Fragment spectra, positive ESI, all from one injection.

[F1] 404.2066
105.0698,100(C8H9+)  387.1802,48(C22H27O6+ (loss of NH3))  121.0648,42(C8H9O+)
-> Ion C22H30NO6+, likely [M+NH4]+ of C22H26O6; structure open.
Candidates for C22H26O6 [M+NH4]+, with the chance of each: Cc1ccc(C2OC3COC(c4ccc(C)cc4)OC3C(C(O)CO)O2)cc1 (0.14) | not listed (0.86)

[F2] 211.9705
211.9708,100(C8H7BrNO+ (precursor))  183.9758,18(C7H7BrN+ (loss of CO))  104.0495,7(C7H6N+)
-> Composition C8H7BrNO+; not identified further.
Candidates for C8H6BrNO [M+H]+, with the chance of each: 4-bromo-1,3-dihydroindol-2-one, O=C1Cc2c(Br)cccc2N1 (0.04) | 5-Bromooxindole, O=C1Cc2cc(Br)ccc2N1 (0.04) | 7-bromo-1,3-dihydroindol-2-one, O=C1Cc2cccc(Br)c2N1 (0.03) | not listed (0.89)

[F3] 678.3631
493.2581,100(C30H37O6+)  135.0805,46(C9H11O+)  209.1172,41(C12H17O3+)  184.0733,14(C9H12O4+•)  494.2609,6  661.3373,6(C39H49O9+ (loss of NH3))
-> Tentatively CC(C)(c1ccc(OCC(O)CO)cc1)c1ccc(OCC(O)COc2ccc(C(C)(C)c3ccc(OCC(O)CO)cc3)cc2)cc1 (C39H48O9, [M+NH4]+). Class: Benzene and substituted derivatives.
Candidates for C39H48O9 [M+NH4]+, with the chance of each: CC(C)(c1ccc(OCC(O)CO)cc1)c1ccc(OCC(O)COc2ccc(C(C)(C)c3ccc(OCC(O)CO)cc3)cc2)cc1 (0.61) | COC(O)COc1ccc(C(C)(C)c2ccc(OCC(O)COc3ccc(C(C)(C)c4ccc(OCC(O)OC)cc4)cc3)cc2)cc1 (0.05) | not listed (0.34)

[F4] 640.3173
99.0441,100(C5H7O2+)  640.3171,48(C28H50NO15+ (precursor))  419.1908,2  347.1701,2
-> Ion C28H50NO15+, likely [M+NH4]+ of C28H46O15; structure open.

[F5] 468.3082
184.0734,100(C5H15NO4P+)  468.3087,46(C22H47NO7P+ (precursor))  86.0964,6(C5H12N+)
-> Composition C22H47NO7P+; not identified further. Class: Glycerophospholipids.

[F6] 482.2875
184.0733,100(C5H15NO4P+)  482.2873,51(C22H45NO8P+ (precursor))  86.0964,6(C5H12N+)  124.9999,3
-> Probably PC 14:0, C22H44NO8P, as [M+H]+.

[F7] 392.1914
99.0441,100(C5H7O2+)  55.0179,16(C3H3O+)  171.0658,1
-> Ion C17H30NO9+, likely [M+NH4]+ of C17H26O9; structure open. Class: Carboxylic acids and derivatives.
Candidates for C17H26O9 [M+NH4]+, with the chance of each: C=CC(=O)OCCOCCOCCOCCOC(=O)CCOC(=O)C=C (in silico) (0.17) | not listed (0.83)

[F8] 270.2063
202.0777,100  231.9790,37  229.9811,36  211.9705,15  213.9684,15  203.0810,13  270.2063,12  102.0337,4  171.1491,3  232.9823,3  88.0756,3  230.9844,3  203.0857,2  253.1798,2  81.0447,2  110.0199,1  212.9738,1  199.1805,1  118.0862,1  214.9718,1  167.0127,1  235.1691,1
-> Composition C15H28NO3+; not identified further. A better scan would help confirm this. Much of the strong signal is not assigned to this ion.

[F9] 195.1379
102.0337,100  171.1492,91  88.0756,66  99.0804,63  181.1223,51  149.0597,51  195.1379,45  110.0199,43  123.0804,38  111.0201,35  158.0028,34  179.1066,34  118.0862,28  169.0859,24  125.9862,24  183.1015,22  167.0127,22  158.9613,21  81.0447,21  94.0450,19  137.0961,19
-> Best ion formula, uncertain: C12H19O2+. The call may need more than this one scan. Much of the strong signal is not assigned to this ion.

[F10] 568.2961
568.2961,100(C25H46NO13+ (precursor))  551.2695,3(C25H43O13+ (loss of NH3))  552.2728,1
-> Ion C25H46NO13+, likely [M+NH4]+ of C25H42O13; structure open. A better scan would help confirm this.

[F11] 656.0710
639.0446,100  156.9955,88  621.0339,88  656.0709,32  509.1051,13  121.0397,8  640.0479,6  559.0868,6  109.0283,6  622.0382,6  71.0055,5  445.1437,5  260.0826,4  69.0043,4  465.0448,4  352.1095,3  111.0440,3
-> Precursor loses NH3 to 639.0446, H2O + NH3 to 621.0339. Low-mass fragments fit 109.0283 C6H5O2+. Formula: undetermined. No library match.

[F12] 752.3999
209.1173,100(C12H17O3+)  567.2949,53(C33H43O8+)  135.0805,37(C9H11O+)  752.4003,16(C42H58NO11+ (precursor))
-> Ion C42H58NO11+, likely [M+NH4]+ of C42H54O11; structure open. Class: Benzene and substituted derivatives.
Candidates for C42H54O11 [M+NH4]+, with the chance of each: CC(C)(c1ccc(OCC(O)CO)cc1)c1ccc(OCC(O)COCC(O)COc2ccc(C(C)(C)c3ccc(OCC(O)CO)cc3)cc2)cc1 (in silico) (0.15) | CC(C)(c1ccc(OCC(O)CO)cc1)c1ccc(OCC(O)COC(CO)COc2ccc(C(C)(C)c3ccc(OCC(O)CO)cc3)cc2)cc1 (0.07) | not listed (0.78)

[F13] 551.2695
99.0441,100(C5H7O2+)  347.1701,4(C16H27O8+)
-> Best ion formula, uncertain: C25H43O13+.

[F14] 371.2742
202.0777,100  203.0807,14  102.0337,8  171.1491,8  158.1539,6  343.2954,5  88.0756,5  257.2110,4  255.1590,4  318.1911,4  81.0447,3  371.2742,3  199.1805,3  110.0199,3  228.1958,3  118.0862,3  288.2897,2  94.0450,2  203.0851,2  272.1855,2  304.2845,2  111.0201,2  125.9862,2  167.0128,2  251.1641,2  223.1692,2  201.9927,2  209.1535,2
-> Low-mass fragments fit 171.1491 C9H19N2O+, 158.1539 C9H20NO+, 102.0337 C7H4N+, 88.0756 C4H10NO+. Formula: undetermined. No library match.

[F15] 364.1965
99.0441,100(C5H7O2+)  364.1963,19(C16H30NO8+ (precursor))  347.1700,4  55.0178,3
-> [M+NH4]+ of C16H26O8, probably C=CC(=O)OCCOCCOCCOCCOCCOC(=O)C=C. Class: Carboxylic acids and derivatives.
Candidates for C16H26O8 [M+NH4]+, with the chance of each: C=CC(=O)OCCOCCOCCOCCOCCOC(=O)C=C (0.74) | not listed (0.26)

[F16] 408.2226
99.0441,100(C5H7O2+)  55.0179,16(C3H3O+)
-> Tentatively C=CC(=O)OCCOCCOCCOCCOCCOCCOC(=O)C=C (C18H30O9, [M+NH4]+). Class: Carboxylic acids and derivatives.
Candidates for C18H30O9 [M+NH4]+, with the chance of each: C=CC(=O)OCCOCCOCCOCCOCCOCCOC(=O)C=C (0.63) | C=CC(=O)OC(C)OCCOCCOCCOCCOC(C)OC(=O)C=C (0.05) | not listed (0.32)

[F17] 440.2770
440.2772,100(C20H43NO7P+ (precursor))  184.0734,56(C5H15NO4P+)  104.1070,41(C5H14NO+)
-> Probably LPC 12:0, C20H42NO7P, as [M+H]+.

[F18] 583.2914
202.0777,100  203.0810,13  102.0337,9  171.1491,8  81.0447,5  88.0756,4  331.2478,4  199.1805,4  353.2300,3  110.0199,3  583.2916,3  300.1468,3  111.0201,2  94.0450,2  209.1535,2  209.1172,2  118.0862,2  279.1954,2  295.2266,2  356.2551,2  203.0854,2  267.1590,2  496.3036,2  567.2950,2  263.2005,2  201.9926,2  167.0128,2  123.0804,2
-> Low-mass fragments fit 171.1491 C9H19N2O+, 102.0337 C7H4N+. Candidate ion formulas, none certain: C34H39N4O5+ 0.11. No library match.

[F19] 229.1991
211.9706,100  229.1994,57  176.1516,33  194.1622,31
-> Composition C13H26NO2+; not identified further. What was isolated is the M+1 isotope of that ion.
